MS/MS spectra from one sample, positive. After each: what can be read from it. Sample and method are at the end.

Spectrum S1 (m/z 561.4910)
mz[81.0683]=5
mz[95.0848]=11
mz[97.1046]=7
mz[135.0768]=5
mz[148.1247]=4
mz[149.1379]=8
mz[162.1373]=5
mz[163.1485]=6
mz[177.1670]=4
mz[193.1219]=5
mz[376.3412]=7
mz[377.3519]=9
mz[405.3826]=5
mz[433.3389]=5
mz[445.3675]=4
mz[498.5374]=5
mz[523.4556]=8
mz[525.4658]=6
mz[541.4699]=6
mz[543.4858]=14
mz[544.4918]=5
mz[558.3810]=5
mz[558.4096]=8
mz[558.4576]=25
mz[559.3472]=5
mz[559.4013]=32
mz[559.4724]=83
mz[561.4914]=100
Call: Tentative composition C36H65O4+. Observed at 700 s.

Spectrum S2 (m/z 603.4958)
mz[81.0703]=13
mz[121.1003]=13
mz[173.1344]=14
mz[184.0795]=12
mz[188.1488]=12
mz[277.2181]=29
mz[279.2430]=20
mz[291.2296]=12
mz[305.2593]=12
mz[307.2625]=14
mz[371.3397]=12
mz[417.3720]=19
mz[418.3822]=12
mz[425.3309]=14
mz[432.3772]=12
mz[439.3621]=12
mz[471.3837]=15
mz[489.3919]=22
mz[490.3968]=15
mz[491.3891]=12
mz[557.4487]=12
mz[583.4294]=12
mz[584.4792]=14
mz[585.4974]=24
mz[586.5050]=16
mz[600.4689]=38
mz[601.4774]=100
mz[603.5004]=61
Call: Tentative composition C38H67O5+. This scan alone may not settle the call. Observed at 704 s.

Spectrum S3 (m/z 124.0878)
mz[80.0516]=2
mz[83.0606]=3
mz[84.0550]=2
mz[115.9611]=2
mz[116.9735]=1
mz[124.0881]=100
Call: Ion formula C6H10N3+; adduct and structure open. Observed at 708 s.

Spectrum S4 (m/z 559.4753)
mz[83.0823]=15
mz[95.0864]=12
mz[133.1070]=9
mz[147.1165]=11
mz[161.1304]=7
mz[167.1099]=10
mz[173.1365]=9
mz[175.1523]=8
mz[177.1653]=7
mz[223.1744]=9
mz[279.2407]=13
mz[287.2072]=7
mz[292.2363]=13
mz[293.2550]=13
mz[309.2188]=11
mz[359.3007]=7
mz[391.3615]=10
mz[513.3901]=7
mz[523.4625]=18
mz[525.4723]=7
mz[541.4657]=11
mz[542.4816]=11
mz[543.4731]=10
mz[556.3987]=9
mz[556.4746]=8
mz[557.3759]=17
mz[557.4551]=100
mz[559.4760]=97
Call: Tentative composition C36H63O4+. Observed at 699 s.

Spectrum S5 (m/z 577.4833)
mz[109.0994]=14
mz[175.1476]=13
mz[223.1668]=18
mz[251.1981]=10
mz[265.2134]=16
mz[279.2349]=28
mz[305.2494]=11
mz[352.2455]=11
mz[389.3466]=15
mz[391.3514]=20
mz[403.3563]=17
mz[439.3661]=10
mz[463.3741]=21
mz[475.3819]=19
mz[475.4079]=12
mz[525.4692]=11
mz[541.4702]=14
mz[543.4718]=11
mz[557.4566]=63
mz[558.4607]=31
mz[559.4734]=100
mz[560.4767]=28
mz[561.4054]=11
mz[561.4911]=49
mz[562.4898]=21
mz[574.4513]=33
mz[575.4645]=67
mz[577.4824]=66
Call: Tentative composition C36H65O5+. Observed at 709 s.

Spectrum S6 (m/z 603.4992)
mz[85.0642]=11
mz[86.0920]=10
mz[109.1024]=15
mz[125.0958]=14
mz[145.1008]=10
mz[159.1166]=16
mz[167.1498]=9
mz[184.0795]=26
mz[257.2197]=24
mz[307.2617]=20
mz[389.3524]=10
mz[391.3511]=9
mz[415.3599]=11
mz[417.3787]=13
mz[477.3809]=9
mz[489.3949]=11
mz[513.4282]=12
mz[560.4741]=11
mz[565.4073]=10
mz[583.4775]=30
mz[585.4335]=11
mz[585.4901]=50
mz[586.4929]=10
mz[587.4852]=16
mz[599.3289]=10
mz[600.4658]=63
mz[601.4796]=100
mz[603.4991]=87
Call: Tentative composition C38H67O5+. Observed at 708 s.

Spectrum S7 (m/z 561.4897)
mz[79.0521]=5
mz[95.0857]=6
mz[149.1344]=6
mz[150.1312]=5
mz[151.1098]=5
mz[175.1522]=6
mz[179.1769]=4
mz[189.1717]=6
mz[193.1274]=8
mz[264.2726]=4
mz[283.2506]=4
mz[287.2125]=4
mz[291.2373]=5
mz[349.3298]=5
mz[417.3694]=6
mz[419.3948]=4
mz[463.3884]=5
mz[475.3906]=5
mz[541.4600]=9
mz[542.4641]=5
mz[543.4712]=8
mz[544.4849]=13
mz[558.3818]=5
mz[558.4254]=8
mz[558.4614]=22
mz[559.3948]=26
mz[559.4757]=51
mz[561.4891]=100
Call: Tentative composition C36H65O4+. Observed at 703 s.

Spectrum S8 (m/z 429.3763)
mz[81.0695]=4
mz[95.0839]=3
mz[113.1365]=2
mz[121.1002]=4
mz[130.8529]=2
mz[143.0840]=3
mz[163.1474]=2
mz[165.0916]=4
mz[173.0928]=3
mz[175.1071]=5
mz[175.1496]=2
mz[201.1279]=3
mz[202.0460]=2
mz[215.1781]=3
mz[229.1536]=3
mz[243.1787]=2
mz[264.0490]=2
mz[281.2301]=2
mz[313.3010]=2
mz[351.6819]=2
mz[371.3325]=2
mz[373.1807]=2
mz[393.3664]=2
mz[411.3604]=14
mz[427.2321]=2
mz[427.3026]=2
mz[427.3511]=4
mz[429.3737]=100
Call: Tentative composition C29H49O2+. This scan alone may not settle the call. Observed at 706 s.

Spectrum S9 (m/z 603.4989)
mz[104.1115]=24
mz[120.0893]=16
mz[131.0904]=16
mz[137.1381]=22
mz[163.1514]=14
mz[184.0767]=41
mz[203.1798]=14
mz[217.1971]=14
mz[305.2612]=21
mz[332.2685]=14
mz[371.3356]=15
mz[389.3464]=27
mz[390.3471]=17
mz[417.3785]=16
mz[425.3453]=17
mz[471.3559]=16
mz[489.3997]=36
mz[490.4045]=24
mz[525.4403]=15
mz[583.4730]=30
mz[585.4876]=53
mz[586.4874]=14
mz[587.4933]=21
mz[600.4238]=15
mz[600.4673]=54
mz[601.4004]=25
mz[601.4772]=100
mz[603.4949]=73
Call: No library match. No confident formula. Precursor loses H2O to 585.4876. Observed at 697 s.

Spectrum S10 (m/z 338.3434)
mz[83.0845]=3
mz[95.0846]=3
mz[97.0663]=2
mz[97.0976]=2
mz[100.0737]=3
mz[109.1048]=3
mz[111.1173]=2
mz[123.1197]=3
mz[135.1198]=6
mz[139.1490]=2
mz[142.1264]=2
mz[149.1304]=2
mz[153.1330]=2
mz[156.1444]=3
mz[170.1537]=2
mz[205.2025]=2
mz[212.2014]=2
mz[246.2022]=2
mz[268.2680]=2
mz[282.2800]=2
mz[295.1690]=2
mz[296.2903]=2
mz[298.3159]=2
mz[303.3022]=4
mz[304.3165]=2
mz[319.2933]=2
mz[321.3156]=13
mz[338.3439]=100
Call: C22H44NO+; most likely C22H43NO as [M+H]+. No structure assigned. Observed at 693 s.

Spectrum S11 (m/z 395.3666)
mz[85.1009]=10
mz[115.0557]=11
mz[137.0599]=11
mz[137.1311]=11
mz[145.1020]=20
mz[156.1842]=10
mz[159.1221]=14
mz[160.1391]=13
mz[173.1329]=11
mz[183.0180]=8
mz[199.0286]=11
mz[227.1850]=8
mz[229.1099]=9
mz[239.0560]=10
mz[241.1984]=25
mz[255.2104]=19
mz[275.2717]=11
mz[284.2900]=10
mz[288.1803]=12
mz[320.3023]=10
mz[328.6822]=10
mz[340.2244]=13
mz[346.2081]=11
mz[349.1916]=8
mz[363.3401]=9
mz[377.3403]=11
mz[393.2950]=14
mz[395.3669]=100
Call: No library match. Tentative formulas, best first: C24H47N2O2+ (36% of fragment height). Precursor loses CH4O to 363.3401. By mass alone: 145.1020 C11H13+, 115.0557 C9H7+, 85.1009 C6H13+. Observed at 694 s.

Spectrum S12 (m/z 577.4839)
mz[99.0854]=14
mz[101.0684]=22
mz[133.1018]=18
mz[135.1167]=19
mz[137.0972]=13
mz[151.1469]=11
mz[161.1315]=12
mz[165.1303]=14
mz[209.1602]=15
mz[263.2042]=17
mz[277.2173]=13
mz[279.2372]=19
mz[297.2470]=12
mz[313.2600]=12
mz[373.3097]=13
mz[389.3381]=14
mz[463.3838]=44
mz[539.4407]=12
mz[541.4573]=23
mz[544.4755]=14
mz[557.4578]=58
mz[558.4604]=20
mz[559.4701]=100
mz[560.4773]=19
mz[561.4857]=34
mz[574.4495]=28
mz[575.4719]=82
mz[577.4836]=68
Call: Tentative composition C36H65O5+. Observed at 710 s.

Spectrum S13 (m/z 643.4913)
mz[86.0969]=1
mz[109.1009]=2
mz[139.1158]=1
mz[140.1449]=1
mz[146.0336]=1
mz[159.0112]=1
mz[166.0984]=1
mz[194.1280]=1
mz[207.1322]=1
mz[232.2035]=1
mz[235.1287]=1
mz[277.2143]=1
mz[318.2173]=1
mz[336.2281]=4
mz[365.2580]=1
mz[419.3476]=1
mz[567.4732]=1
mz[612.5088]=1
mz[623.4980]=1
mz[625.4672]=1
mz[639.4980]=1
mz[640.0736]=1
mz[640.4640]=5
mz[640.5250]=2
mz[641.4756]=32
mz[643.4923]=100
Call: Tentative composition C38H68NaO6+. This scan alone may not settle the call. Observed at 699 s.

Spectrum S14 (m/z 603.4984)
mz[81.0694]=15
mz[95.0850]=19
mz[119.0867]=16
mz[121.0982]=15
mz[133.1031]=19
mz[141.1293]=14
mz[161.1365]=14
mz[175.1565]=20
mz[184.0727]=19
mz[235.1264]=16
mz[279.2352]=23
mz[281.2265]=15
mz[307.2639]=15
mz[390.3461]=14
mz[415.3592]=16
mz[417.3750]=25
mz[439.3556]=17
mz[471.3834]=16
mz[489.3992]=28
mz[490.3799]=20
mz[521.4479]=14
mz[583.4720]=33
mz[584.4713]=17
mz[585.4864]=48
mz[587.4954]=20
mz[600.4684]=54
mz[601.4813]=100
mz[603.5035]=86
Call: Tentative composition C38H67O5+. Observed at 698 s.

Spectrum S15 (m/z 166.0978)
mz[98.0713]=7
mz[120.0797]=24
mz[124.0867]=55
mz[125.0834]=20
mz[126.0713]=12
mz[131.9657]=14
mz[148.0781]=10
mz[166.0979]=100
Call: C8H12N3O+; most likely C8H11N3O as [M+H]+. No structure assigned. This scan alone may not settle the call. Observed at 700 s.
Assigned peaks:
  m/z 98.0713 C4H8N3+ (C4H4O lost)
  m/z 124.0867 C6H10N3+ (C2H2O lost)
  m/z 166.0979 C8H12N3O+ (precursor)

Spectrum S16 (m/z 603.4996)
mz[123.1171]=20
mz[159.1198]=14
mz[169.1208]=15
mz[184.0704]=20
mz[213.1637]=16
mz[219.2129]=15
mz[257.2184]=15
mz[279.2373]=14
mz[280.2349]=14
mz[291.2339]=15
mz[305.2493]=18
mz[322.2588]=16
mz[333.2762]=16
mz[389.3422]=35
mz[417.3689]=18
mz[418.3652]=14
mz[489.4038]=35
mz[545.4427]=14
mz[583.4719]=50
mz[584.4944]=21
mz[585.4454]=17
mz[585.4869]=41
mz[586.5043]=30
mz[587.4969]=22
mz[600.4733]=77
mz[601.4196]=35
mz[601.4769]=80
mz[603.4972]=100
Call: Tentative composition C38H67O5+. Observed at 703 s.

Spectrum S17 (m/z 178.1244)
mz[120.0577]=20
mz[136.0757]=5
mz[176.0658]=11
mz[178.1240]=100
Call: C11H16NO+; most likely C11H15NO as [M+H]+. No structure assigned. This scan alone may not settle the call. Observed at 711 s.
Assigned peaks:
  m/z 136.0757 C8H10NO+ (C3H6 lost)
  m/z 178.1240 C11H16NO+ (precursor)
Candidates, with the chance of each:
  7-methoxy-2-methyl-1,2,3,4-tetrahydroquinoline, COc1ccc2c(c1)NC(C)CC2 as [M+H]+ (5%)
  Deterenol, CC(C)NCC(O)c1ccc(O)cc1 as [M+H-H2O]+ (4%)
  Cc1cc(NC=O)ccc1C(C)C as [M+H]+ (in silico) (3%)
  not listed (88%)

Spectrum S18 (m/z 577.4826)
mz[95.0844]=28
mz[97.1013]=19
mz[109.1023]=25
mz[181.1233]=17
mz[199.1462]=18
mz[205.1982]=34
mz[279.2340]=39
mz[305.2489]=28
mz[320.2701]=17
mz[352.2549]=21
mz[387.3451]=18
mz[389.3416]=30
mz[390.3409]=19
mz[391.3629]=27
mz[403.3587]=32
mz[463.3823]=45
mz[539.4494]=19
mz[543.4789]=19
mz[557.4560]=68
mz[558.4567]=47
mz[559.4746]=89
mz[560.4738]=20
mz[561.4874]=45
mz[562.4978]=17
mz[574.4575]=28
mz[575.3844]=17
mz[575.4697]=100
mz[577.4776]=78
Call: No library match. Tentative formulas, best first: C36H65O5+ (77% of fragment height); C31H65N2O7+ (77% of fragment height); C34H66NaO5+ (82% of fragment height). Under C36H65O5+: fragment formulas: 559.4746 C36H63O4+, 463.3823 C29H51O4+, 403.3587 C27H47O2+, 391.3629 C26H47O2+, 389.3416 C26H45O2+, 305.2489 C20H33O2+, 279.2340 C18H31O2+, 181.1233 C11H17O2+, 109.1023 C8H13+, 97.1013 C7H13+. Precursor loses H2O to 559.4746. Observed at 707 s.

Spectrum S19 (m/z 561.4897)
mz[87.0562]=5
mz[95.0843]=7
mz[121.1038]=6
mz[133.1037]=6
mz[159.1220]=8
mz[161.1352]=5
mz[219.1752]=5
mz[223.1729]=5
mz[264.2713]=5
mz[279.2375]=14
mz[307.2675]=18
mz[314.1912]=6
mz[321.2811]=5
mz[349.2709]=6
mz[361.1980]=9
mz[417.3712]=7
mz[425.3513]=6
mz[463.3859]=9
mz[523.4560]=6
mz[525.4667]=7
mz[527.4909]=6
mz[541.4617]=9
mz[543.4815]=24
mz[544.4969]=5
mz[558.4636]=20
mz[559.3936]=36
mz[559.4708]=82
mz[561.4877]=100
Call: Tentative composition C36H65O4+. Observed at 701 s.

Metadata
Source: Mus musculus
Acquired on: maXis
Genotype: Cd8a knockout
Health: obese, CD8KO
Strain: C57Bl/6
Method: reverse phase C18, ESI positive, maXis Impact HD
Material: feces
Antibiotics: none
Treatment: high-fat diet
Time: 11 months
Extract: ethanol-water (9:1)
Title: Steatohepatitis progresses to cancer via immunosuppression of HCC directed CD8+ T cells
